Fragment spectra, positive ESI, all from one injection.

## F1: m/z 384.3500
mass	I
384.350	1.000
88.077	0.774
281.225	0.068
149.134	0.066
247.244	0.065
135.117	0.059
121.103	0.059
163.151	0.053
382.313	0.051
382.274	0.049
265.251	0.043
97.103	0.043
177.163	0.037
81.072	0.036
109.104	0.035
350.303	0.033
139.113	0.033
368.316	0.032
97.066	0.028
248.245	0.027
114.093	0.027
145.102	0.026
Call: By mass alone: 149.134 C11H17+, 135.117 C10H15+. No confident formula. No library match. RT = 6.6 min

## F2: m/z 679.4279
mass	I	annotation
133.086	1.000
89.061	0.450	C4H9O2+
177.113	0.340
325.273	0.331	C20H37O3+
323.258	0.299	C20H35O3+
307.264	0.264	C20H35O2+
279.233	0.196	C18H31O2+
211.170	0.152	C13H23O2+
321.244	0.130	C20H33O3+
569.314	0.090
326.278	0.088
525.290	0.085	C24H45O12+ (loss of C10H18O)
87.045	0.076	C4H7O2+
145.087	0.075	C7H13O3+
221.136	0.071
134.089	0.070
324.262	0.067
199.132	0.065	C11H19O3+
308.268	0.062
101.061	0.062	C5H9O2+
613.340	0.059
144.076	0.059
Call: Best ion formula, uncertain: C34H63O13+. RT = 6.5 min

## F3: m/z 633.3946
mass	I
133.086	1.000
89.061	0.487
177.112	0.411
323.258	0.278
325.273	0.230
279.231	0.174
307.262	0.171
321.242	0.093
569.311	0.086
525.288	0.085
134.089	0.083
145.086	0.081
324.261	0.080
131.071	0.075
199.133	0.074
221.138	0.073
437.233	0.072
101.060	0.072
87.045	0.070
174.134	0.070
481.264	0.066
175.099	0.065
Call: By mass alone: 89.061 C4H9O2+, 87.045 C4H7O2+. Commonly read as 89.061 (polyethylene glycol unit), though other structures fit. No confident formula. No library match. RT = 6.5 min

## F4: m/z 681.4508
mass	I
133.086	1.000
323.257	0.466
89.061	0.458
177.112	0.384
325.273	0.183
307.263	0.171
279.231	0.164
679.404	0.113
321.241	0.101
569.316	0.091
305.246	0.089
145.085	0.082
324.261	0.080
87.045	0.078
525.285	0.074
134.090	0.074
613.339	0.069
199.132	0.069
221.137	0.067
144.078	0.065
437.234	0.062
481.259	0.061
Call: By mass alone: 89.061 C4H9O2+, 87.045 C4H7O2+. Commonly read as 89.061 (polyethylene glycol unit), though other structures fit. No confident formula. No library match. RT = 6.5 min

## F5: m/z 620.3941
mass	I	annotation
133.086	1.000
540.004	0.852
323.258	0.665
89.060	0.502
177.112	0.355
477.990	0.332
558.014	0.311
475.992	0.170
324.260	0.145
305.247	0.141
393.970	0.132
307.261	0.131	C18H36NaO2+
325.267	0.121
569.310	0.119
525.286	0.117
613.339	0.113
413.977	0.109
437.234	0.108
455.988	0.106
415.970	0.104
153.127	0.101
279.231	0.096
Call: Best ion formula, uncertain: C36H55NNaO6+. Another ion of the same compound would help confirm this. RT = 6.5 min

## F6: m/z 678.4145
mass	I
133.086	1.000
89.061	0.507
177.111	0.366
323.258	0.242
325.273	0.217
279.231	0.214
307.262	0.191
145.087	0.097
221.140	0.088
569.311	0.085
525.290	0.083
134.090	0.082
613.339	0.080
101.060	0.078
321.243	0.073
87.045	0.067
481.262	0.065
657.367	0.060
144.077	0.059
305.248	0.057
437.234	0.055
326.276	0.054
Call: By mass alone: 145.087 C7H13O3+, 89.061 C4H9O2+, 87.045 C4H7O2+. Commonly read as 89.061 (polyethylene glycol unit), though other structures fit. No confident formula. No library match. RT = 6.5 min

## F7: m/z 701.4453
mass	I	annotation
133.086	1.000
89.061	0.545	C4H9O2+
325.274	0.397	C20H37O3+
177.112	0.382
307.263	0.291	C20H35O2+
323.259	0.202	C20H35O3+
279.232	0.140	C18H31O2+
211.170	0.114	C13H23O2+
326.277	0.088
308.267	0.073
145.087	0.069	C7H13O3+
101.061	0.067	C5H9O2+
221.139	0.067	C10H21O5+
134.090	0.066
321.244	0.066	C20H33O3+
239.149	0.063	C10H23O6+
87.045	0.060	C4H7O2+
155.100	0.057
569.314	0.054
199.131	0.053
525.288	0.053	C24H45O12+ (loss of C13H20)
195.122	0.049	C8H19O5+
Call: Best ion formula, uncertain: C37H65O12+. RT = 6.5 min

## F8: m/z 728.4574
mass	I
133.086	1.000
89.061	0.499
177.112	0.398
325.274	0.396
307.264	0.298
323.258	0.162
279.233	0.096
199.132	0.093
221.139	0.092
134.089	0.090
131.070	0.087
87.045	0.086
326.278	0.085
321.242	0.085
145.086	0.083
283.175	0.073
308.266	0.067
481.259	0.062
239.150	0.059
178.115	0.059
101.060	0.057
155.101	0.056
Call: By mass alone: 89.061 C4H9O2+, 87.045 C4H7O2+. Commonly read as 89.061 (polyethylene glycol unit), though other structures fit. No confident formula. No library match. RT = 6.5 min

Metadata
Source given for the study: food metagenome
Mass spectrometer: maXis
Sample metadata: method: C18 reverse phase, positive ESI, maXis Impact HD; extract: ethanol-water
Study: GFOP - Food - Plate1-26;28
Keywords: Food, Global FoodOmics, GFOP, Beverage
MassIVE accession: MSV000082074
